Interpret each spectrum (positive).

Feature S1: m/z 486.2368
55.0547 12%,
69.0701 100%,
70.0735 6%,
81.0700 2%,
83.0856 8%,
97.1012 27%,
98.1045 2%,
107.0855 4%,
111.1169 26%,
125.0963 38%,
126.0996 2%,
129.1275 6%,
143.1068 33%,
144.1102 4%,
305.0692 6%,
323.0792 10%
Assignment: Ion formula probably C20H40NO10S+. Another ion of the same compound would help confirm this. Confidence 0.71. RT = 3.5 min.
Fragment ions: 55.0547 C4H7+; 69.0701 C5H9+; 83.0856 C6H11+; 97.1012 C7H13+; 111.1169 C8H15+; 125.0963 C8H13O+; 129.1275 C8H17O+; 143.1068 C8H15O2+

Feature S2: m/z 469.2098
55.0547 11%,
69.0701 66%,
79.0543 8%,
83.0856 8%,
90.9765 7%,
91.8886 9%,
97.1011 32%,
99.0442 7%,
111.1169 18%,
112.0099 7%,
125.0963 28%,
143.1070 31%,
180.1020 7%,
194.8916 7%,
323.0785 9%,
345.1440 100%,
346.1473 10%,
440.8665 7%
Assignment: Ion formula probably C20H37O10S+. Another ion of the same compound would help confirm this. Confidence 0.73. RT = 3.6 min.
Fragment ions: 55.0547 C4H7+; 69.0701 C5H9+; 79.0543 C6H7+; 83.0856 C6H11+; 97.1011 C7H13+; 99.0442 C5H7O2+; 111.1169 C8H15+; 125.0963 C8H13O+; 143.1070 C8H15O2+

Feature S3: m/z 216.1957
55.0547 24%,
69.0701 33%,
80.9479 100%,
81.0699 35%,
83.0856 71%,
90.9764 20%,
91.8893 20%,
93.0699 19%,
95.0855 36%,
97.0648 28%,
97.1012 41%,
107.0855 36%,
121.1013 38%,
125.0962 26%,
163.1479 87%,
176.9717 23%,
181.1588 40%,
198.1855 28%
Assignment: Ion formula C12H26NO2+; adduct and structure open. Confidence 1.00. RT = 3.6 min.
Candidates for C12H25NO2 [M+H]+, with the chance of each: 0.14 12-hydroxydodecanamide, NC(=O)CCCCCCCCCCCO; 0.07 3-hydroxydodecanamide, CCCCCCCCCC(O)CC(N)=O; 0.79 something else
Fragment ions: 55.0547 C4H7+ (loss of C8H19NO2); 69.0701 C5H9+ (loss of C7H17NO2); 81.0699 C6H9+ (loss of C6H17NO2); 83.0856 C6H11+ (loss of C6H15NO2); 93.0699 C7H9+ (loss of C5H17NO2); 95.0855 C7H11+ (loss of C5H15NO2); 97.0648 C6H9O+ (loss of C6H17NO); 97.1012 C7H13+ (loss of C5H13NO2); 107.0855 C8H11+ (loss of C4H15NO2); 121.1013 C9H13+ (loss of C3H13NO2); 163.1479 C12H19+ (loss of 2 H2O + NH3); 181.1588 C12H21O+ (loss of H2O + NH3); 198.1855 C12H24NO+ (loss of H2O)

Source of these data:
Species: Homo sapiens
Acquired on: Q Exactive
Sample: material: stool; clinical group: schizophrenia; method: positive mode, Q Exactive
Dataset: Schizophrenia and aging study
